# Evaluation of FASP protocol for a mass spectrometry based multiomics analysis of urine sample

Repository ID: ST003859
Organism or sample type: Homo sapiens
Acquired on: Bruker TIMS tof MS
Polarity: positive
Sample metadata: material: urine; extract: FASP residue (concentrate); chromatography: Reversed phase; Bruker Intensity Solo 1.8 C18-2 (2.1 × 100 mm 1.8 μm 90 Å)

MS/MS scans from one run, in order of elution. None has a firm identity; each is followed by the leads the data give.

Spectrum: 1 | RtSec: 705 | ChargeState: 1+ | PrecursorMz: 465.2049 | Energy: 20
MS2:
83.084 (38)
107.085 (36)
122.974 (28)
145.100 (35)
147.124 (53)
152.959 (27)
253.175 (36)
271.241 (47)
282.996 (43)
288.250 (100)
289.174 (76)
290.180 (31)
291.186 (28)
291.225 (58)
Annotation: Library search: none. No confident formula. Neutral losses: C6H8O6 to 289.174. Small ions: 145.100 C11H13+, 107.085 C8H11+.

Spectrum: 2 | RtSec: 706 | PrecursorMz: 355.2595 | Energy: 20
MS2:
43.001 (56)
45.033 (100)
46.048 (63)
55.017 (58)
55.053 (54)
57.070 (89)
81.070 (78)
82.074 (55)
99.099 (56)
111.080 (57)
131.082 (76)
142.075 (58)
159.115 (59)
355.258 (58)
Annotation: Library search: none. Tentative formulas, best first: C24H35O2+ (score 0.39, explains 33%). Small ions: 159.115 C12H15+, 111.080 C7H11O+, 81.070 C6H9+, 57.070 C4H9+, 45.033 C2H5O+.

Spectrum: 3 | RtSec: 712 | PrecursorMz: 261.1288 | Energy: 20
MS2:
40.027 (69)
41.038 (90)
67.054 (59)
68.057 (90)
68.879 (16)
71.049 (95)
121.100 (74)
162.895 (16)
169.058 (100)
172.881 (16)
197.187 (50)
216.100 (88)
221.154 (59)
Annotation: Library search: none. No confident formula. Small ions: 121.100 C9H13+, 67.054 C5H7+, 41.038 C3H5+.

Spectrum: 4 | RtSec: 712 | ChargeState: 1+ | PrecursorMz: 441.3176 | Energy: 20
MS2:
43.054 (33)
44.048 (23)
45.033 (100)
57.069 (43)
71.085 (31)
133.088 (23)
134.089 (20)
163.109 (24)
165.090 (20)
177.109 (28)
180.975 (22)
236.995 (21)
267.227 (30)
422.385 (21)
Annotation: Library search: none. No confident formula. Small ions: 165.090 C10H13O2+, 71.085 C5H11+, 57.069 C4H9+, 45.033 C2H5O+, 43.054 C3H7+.

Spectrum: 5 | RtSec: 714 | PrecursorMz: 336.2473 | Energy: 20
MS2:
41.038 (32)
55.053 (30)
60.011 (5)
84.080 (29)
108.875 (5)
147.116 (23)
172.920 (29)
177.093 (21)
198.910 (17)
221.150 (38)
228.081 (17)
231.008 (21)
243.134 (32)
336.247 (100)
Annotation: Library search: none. No confident formula. Small ions: 147.116 C11H15+, 84.080 C5H10N+, 41.038 C3H5+.

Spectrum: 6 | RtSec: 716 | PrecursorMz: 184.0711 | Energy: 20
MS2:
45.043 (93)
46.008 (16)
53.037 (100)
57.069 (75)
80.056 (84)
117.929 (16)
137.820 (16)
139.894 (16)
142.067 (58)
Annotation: Composition C5H15NO4P+; not identified further. Possibly formed in the source. Much of the strong signal is not assigned to this ion.

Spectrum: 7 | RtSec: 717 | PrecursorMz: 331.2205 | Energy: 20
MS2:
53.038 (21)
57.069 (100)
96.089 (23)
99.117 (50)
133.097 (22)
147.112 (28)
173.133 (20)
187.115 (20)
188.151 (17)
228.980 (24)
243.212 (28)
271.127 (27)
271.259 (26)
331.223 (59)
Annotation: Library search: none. No confident formula. Small ions: 147.112 C6H15N2O2+, 53.038 C4H5+.

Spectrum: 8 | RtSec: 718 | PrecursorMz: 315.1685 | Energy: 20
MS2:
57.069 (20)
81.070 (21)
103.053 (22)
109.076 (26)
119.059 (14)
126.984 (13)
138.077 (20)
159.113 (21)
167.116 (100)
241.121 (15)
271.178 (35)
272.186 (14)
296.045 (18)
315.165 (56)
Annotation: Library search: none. No confident formula. Small ions: 167.116 C9H15N2O+, 119.059 C7H7N2+, 103.053 C8H7+.

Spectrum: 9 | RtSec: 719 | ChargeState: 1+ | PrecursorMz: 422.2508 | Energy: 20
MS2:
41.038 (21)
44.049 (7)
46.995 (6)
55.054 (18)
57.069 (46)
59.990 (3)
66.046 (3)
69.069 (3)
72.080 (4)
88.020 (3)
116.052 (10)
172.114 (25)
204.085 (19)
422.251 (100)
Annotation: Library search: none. No confident formula. Small ions: 72.080 C4H10N+, 69.069 C5H9+, 57.069 C4H9+, 55.054 C4H7+, 44.049 C2H6N+, 41.038 C3H5+.

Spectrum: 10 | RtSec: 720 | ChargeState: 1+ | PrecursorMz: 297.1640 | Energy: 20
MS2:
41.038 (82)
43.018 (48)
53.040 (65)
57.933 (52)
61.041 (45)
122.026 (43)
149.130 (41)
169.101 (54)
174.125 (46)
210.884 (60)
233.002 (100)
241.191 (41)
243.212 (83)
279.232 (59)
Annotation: Tentative composition C14H26NaO5+. The call may need more than this one scan. Much of the strong signal is not assigned to this ion.

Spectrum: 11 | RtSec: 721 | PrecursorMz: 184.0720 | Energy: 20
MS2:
70.064 (100) C4H8N+ loss of CH7O4P
76.127 (19)
162.722 (19)
179.864 (19)
Annotation: Composition C5H15NO4P+; not identified further. Possibly formed in the source.

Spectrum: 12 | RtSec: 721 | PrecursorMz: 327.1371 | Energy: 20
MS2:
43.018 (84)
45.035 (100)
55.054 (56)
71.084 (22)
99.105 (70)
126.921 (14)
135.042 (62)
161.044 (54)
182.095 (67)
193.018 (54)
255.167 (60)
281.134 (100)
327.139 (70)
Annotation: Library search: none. No confident formula. Small ions: 55.054 C4H7+, 43.018 C2H3O+.

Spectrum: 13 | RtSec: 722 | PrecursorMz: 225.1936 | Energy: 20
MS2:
41.039 (98) C3H5+ loss of C10H20N2O
44.050 (36) C2H6N+ loss of C11H19NO
55.053 (59) C4H7+ loss of C9H18N2O
61.040 (56)
67.053 (100) C5H7+ loss of C8H18N2O
83.085 (76) C6H11+ loss of C7H14N2O
111.091 (65) C6H11N2+ loss of C7H14O
137.093 (100)
145.914 (14)
207.081 (63)
208.960 (14)
217.919 (14)
Annotation: Tentative composition C13H25N2O+.

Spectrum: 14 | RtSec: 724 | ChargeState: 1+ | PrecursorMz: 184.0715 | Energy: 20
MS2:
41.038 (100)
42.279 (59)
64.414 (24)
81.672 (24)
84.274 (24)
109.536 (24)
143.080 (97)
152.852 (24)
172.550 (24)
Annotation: Composition C5H15NO4P+; not identified further. Possibly formed in the source. Much of the strong signal is not assigned to this ion.

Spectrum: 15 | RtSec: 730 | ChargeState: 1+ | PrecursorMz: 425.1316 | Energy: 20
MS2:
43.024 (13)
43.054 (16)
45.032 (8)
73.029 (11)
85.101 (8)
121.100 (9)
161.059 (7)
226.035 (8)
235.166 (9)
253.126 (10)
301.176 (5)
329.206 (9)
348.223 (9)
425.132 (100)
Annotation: Tentative composition C22H26KO6+. This ion alone may not settle the call.

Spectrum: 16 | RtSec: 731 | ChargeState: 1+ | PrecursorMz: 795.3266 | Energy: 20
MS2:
184.072 (5)
409.159 (100) C22H26NaO6+
410.162 (18)
Annotation: Tentative composition C44H52NaO12+. This ion alone may not settle the call.

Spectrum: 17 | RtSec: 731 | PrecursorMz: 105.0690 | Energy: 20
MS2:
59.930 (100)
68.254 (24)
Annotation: Tentative composition C8H9+. A better scan would help confirm this. Much of the strong signal is not assigned to this ion.

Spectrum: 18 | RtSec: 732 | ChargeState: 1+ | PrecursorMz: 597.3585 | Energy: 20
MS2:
126.089 (6)
180.100 (100) C10H14NO2+
181.104 (22)
303.167 (11) C17H23N2O3+
304.174 (4) C14H26NO6+
305.182 (31)
305.202 (5)
Annotation: [M+H]+ of C33H48N4O6, probably Stercobilinogen, CCC1C(=O)NC(Cc2[nH]c(Cc3[nH]c(CC4NC(=O)C(C)C4CC)c(C)c3CCC(=O)O)c(CCC(=O)O)c2C)C1C. Likely class: Tetrapyrroles and derivatives.
Structure candidates for C33H48N4O6 [M+H]+, most likely first: 0.70 Stercobilinogen, CCC1C(=O)NC(Cc2[nH]c(Cc3[nH]c(CC4NC(=O)C(C)C4CC)c(C)c3CCC(=O)O)c(CCC(=O)O)c2C)C1C | 0.30 other

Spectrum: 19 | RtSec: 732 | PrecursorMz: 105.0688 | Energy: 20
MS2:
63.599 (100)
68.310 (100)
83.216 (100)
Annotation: Tentative composition C8H9+. A better scan would help confirm this. Much of the strong signal is not assigned to this ion.

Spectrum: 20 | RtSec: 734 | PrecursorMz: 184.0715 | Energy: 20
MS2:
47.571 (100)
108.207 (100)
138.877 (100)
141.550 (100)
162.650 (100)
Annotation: Tentative composition C5H15NO4P+. Possibly formed in the source. Much of the strong signal is not assigned to this ion.

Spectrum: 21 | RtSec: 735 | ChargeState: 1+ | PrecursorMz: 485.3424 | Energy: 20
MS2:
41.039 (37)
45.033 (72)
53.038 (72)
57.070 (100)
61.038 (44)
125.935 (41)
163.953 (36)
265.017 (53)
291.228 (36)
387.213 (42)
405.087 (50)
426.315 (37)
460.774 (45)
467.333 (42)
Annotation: Tentative composition C27H49O7+. Much of the strong signal is not assigned to this ion.

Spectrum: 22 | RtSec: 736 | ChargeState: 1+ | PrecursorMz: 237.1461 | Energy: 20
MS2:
41.038 (31) C3H5+ loss of C11H16O3
41.042 (25)
43.017 (77) C2H3O+ loss of C12H18O2
43.054 (63) C3H7+ loss of C11H14O3
45.033 (26) C2H5O+ loss of C12H16O2
55.017 (25) C3H3O+ loss of C11H18O2
67.054 (52) C5H7+ loss of C9H14O3
71.085 (32) C5H11+ loss of C9H10O3
91.053 (28) C7H7+ loss of C7H14O3
135.080 (52) C9H11O+ loss of C5H10O2
191.141 (34) C13H19O+ loss of CH2O2
192.150 (24) C13H20O+•
195.136 (88) C12H19O2+ loss of C2H2O
237.146 (100) precursor
Annotation: Likely formula C14H20O3 ([M+H]+, ion C14H21O3+).

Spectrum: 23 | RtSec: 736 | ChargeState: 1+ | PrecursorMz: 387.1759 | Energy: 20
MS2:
43.017 (9) C2H3O+
46.036 (4)
54.042 (6)
55.017 (5) C3H3O+
57.033 (4) C3H5O+
69.032 (4) C4H5O+
105.069 (100) C8H9+
106.092 (5)
126.001 (4)
169.049 (5)
176.065 (5)
211.149 (5)
291.139 (6)
Annotation: Tentative composition C22H27O6+.
Structure candidates for C22H26O6 [M+H]+, most likely first: 0.38 Cc1ccc(C2OC3COC(c4ccc(C)cc4)OC3C(C(O)CO)O2)cc1 | 0.04 Cc1cccc(C2OC3COC(c4cccc(C)c4)OC3C(C(O)CO)O2)c1 | 0.58 other

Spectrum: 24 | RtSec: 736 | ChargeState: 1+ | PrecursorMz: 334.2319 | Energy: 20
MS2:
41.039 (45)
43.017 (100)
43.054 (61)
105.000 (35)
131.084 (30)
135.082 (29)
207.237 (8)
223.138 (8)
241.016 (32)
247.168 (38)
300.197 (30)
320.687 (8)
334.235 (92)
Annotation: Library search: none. No confident formula. Small ions: 43.054 C3H7+, 43.017 C2H3O+.

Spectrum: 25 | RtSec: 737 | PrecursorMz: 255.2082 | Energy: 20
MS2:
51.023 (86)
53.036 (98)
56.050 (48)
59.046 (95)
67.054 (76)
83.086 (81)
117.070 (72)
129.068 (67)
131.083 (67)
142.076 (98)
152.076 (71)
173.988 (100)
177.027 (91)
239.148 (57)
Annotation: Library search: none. No confident formula. Small ions: 67.054 C5H7+.

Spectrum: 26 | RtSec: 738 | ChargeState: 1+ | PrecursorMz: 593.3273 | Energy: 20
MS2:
69.069 (8) C5H9+
131.115 (6)
180.100 (100) C10H14NO2+
181.107 (9) C8H13N4O+
303.168 (48) C17H23N2O3+
305.183 (15) C17H25N2O3+
343.162 (7) C19H23N2O4+
344.169 (9)
345.176 (12)
369.057 (6)
468.246 (6) C26H34N3O5+ loss of C7H11NO
470.257 (13)
582.148 (7)
593.328 (6) precursor
Annotation: [M+H]+ of C33H44N4O6; best candidate, uncertain: Urobilinogen, CCC1=C(C)C(Cc2[nH]c(Cc3[nH]c(CC4NC(=O)C(C)=C4CC)c(C)c3CCC(=O)O)c(CCC(=O)O)c2C)NC1=O. Likely class: Tetrapyrroles and derivatives.
Structure candidates for C33H44N4O6 [M+H]+, most likely first: 0.61 Urobilinogen, CCC1=C(C)C(Cc2[nH]c(Cc3[nH]c(CC4NC(=O)C(C)=C4CC)c(C)c3CCC(=O)O)c(CCC(=O)O)c2C)NC1=O | 0.06 CCC1=C(C)C(Cc2[nH]c(Cc3[nH]c(CC4NC(=O)C(CC)=C4C)c(C)c3CCC(=O)O)c(CCC(=O)O)c2C)NC1=O | 0.33 other

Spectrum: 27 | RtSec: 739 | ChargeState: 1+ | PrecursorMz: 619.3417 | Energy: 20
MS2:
43.019 (28)
45.032 (20) C2H5O+
73.027 (23) C3H5O2+
202.083 (74) C10H13NNaO2+
247.125 (21) C8H20N2NaO5+
313.148 (38) C13H21N4O5+
315.164 (86) C13H23N4O5+
315.239 (23) C18H32N2NaO+
318.234 (21)
333.928 (17)
374.053 (18)
474.310 (18)
617.328 (26)
619.341 (100) precursor
Annotation: [M+Na]+ of C33H48N4O6, probably Stercobilinogen, CCC1C(=O)NC(Cc2[nH]c(Cc3[nH]c(CC4NC(=O)C(C)C4CC)c(C)c3CCC(=O)O)c(CCC(=O)O)c2C)C1C. A better scan would help confirm this.
Structure candidates for C33H48N4O6 [M+Na]+, most likely first: 0.72 Stercobilinogen, CCC1C(=O)NC(Cc2[nH]c(Cc3[nH]c(CC4NC(=O)C(C)C4CC)c(C)c3CCC(=O)O)c(CCC(=O)O)c2C)C1C | 0.28 other

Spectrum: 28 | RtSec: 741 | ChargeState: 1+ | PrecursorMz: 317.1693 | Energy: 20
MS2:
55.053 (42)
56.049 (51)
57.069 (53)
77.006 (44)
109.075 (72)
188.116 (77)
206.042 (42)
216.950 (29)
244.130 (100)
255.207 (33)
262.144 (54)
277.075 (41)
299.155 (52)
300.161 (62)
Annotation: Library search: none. Tentative formulas, best first: C15H21N6O2+ (score 0.62, explains 41%). Top candidate: [M+H]+ of C15H20N6O2. If C15H21N6O2+: assigned ions: 188.116 C11H14N3+, 109.075 C6H9N2+, 57.069 C4H9+, 56.049 C3H6N+, 55.053 C4H7+.

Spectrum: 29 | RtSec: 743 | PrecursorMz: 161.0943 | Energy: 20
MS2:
51.023 (53) C4H3+ loss of C7H10O
53.059 (79)
77.038 (15) C6H5+ loss of C5H8O
105.044 (71)
115.053 (40) C9H7+ loss of C2H6O
121.063 (100) C8H9O+ loss of C3H4
125.992 (12)
128.062 (96)
133.100 (40) C10H13+ loss of CO
145.064 (55) C10H9O+ loss of CH4
147.076 (36)
161.094 (84) precursor
Annotation: Tentative composition C11H13O+.
